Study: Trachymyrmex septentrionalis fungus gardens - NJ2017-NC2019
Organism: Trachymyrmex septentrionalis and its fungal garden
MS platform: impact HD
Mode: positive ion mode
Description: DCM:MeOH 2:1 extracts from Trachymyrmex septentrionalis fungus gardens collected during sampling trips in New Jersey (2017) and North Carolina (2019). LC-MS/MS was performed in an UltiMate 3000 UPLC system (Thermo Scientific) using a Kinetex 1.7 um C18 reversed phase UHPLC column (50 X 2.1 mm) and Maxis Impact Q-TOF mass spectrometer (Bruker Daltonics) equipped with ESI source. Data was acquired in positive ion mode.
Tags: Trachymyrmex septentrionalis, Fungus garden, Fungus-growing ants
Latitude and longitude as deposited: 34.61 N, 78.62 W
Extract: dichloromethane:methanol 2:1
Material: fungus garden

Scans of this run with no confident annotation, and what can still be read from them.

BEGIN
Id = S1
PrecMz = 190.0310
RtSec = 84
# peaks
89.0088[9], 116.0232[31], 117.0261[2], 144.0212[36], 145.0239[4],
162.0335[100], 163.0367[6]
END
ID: Likely calcium adduct ion: CaC6H13NOCl+.

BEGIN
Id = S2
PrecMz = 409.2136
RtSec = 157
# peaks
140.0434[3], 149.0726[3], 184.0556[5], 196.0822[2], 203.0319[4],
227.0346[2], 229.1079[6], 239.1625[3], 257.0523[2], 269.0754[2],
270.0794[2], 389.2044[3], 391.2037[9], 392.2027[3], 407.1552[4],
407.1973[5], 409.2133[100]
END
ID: Ion formula probably C24H29N2O4+. A better scan would help confirm this.

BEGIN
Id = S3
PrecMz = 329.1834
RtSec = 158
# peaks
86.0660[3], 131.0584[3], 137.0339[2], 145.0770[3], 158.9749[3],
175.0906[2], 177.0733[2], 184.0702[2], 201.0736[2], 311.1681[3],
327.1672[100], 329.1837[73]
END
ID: Ion formula probably C17H26N2NaO3+. A better scan would help confirm this.

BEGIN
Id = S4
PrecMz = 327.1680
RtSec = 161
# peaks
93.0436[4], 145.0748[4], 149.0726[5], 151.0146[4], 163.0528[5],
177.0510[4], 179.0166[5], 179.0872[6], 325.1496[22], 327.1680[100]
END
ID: Ion formula probably C17H24N2NaO3+. A better scan would help confirm this.

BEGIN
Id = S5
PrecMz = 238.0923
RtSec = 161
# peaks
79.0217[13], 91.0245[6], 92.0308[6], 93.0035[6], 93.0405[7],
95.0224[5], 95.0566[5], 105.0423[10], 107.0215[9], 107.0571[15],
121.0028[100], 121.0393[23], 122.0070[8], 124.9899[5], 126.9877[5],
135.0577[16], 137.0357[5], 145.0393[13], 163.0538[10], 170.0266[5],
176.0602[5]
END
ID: Low-mass fragments fit 121.0393 C6H5N2O+.

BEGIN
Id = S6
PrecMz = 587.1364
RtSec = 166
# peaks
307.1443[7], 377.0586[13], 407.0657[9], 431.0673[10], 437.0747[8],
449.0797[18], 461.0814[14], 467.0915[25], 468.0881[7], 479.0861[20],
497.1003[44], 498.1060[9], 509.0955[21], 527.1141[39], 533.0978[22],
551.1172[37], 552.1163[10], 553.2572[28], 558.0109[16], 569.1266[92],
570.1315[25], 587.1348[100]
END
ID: Ion formula probably C26H28NaO14+. A better scan would help confirm this.

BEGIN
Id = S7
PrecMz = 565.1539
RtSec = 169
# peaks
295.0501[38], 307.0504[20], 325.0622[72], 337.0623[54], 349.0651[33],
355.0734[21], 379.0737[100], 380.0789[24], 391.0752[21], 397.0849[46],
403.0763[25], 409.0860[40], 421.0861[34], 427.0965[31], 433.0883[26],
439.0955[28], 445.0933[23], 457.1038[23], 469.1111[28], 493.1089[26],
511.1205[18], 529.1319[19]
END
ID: Neutral losses: 2 H2O to 529.1319, 3 H2O to 511.1205.

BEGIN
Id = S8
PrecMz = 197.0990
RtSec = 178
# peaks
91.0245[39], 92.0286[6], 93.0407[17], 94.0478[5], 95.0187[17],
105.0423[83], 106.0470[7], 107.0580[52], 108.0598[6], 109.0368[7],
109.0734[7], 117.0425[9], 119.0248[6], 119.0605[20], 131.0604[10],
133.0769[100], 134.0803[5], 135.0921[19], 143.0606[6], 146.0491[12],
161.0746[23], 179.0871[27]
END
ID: Neutral losses: H2O to 179.0871. Low-mass fragments fit 135.0921 C8H11N2+.

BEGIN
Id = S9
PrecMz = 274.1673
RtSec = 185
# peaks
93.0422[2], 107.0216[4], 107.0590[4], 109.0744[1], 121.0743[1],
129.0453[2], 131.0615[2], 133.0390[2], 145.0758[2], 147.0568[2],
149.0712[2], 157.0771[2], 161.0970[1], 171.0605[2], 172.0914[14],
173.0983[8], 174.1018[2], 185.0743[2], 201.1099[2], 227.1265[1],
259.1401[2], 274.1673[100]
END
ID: No confident match or formula.

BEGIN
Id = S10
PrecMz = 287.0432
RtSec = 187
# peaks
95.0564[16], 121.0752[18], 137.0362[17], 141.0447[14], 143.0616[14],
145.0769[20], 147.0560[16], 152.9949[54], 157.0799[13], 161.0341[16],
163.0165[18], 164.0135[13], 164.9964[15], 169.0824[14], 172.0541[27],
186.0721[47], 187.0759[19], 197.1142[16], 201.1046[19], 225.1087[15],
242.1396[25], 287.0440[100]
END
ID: Low-mass fragments fit 161.0341 C8H5N2O2+, 141.0447 C9H5N2+.

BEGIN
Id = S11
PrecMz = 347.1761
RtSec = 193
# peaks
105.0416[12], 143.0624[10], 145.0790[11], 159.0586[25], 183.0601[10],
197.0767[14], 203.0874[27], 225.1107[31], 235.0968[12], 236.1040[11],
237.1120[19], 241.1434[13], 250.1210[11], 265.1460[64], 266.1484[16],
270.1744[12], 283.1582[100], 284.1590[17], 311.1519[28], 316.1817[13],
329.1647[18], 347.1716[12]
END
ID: Ion formula probably C22H23N2O2+. This ion alone may not settle the call.

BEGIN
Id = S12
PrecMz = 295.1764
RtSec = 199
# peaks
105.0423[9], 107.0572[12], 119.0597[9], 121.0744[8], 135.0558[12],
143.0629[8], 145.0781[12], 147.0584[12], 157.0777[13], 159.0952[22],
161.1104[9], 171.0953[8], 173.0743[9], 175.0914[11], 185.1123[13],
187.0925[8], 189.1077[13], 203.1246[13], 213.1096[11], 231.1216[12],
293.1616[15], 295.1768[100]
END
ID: Ion formula probably C14H31O2S2+. A better scan would help confirm this. Some main peaks are unassigned, so the spectrum may be mixed.

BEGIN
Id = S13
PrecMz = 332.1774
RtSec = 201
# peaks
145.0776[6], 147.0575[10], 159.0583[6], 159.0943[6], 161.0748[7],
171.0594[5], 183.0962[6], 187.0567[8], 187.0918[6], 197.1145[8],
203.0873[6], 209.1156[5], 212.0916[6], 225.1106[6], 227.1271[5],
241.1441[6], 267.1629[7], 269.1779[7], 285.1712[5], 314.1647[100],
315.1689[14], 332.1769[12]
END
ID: Candidate ion formulas, none certain: C21H22N3O+ 0.11.

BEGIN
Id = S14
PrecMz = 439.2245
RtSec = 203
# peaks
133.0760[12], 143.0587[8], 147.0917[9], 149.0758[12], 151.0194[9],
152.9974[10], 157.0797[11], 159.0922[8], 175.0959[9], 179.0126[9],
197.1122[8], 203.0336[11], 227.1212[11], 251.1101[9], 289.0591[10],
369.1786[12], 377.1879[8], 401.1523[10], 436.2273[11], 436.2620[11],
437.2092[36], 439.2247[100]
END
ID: Low-mass fragments fit 147.0917 C9H11N2+.

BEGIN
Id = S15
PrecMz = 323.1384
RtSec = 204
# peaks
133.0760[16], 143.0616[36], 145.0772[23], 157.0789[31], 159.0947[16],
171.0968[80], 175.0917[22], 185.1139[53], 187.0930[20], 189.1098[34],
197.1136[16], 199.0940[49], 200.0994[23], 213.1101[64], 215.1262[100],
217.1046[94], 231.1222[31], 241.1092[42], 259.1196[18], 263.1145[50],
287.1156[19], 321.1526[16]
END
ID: Neutral losses: 2 H2O to 287.1156.

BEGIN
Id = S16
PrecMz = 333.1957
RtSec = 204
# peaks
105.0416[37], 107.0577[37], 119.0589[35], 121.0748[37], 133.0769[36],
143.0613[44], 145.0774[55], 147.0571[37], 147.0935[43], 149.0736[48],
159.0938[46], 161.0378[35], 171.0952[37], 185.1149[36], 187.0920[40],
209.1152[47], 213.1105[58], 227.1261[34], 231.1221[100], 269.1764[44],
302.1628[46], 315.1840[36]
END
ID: Neutral losses: H2O to 315.1840.

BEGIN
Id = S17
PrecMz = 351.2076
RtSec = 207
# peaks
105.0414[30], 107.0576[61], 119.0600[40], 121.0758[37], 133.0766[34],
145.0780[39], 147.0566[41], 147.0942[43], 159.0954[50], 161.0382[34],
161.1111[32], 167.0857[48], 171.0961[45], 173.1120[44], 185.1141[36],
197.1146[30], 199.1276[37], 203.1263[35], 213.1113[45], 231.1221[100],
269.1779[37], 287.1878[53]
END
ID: Low-mass fragments fit 167.0857 C13H11+, 121.0758 C7H9N2+, 119.0600 C7H7N2+.

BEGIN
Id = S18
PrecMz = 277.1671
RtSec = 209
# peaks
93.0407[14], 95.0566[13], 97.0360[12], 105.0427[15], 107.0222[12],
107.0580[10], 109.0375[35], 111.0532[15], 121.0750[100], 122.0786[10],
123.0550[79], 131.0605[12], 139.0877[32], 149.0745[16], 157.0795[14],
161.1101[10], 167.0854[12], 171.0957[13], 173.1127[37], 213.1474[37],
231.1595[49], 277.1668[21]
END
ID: Low-mass fragments fit 131.0605 C8H7N2+, 123.0550 C6H7N2O+.

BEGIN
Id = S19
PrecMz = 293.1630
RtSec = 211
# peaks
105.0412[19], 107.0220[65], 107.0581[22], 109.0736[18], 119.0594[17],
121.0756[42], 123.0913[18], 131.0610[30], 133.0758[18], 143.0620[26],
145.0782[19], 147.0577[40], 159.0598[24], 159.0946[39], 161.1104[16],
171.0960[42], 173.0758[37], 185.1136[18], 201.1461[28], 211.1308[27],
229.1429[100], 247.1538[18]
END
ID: Low-mass fragments fit 123.0913 C7H11N2+, 121.0756 C7H9N2+.

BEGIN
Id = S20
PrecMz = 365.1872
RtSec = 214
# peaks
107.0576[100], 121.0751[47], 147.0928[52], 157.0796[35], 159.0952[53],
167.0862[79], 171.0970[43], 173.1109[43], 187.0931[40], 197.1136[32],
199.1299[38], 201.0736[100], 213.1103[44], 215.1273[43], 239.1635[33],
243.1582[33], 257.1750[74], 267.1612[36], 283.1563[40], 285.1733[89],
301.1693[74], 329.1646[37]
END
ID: Ion formula probably C22H25N2O3+. A better scan would help confirm this. Some main peaks are unassigned, so the spectrum may be mixed.

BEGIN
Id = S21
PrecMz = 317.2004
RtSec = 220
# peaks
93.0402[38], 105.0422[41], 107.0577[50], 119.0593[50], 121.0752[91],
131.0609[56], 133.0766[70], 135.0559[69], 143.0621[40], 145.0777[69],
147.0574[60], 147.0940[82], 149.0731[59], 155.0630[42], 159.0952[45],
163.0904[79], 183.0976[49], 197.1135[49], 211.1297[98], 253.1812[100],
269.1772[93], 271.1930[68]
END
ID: Low-mass fragments fit 131.0609 C8H7N2+.

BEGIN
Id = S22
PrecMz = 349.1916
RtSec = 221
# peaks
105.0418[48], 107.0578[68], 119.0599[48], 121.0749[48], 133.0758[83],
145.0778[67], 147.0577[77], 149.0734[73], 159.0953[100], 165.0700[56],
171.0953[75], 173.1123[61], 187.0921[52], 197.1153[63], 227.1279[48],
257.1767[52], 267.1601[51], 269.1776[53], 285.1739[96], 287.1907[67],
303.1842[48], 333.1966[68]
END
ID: Ion formula probably C22H25N2O2+. This ion alone may not settle the call. Some main peaks are unassigned, so the spectrum may be mixed.
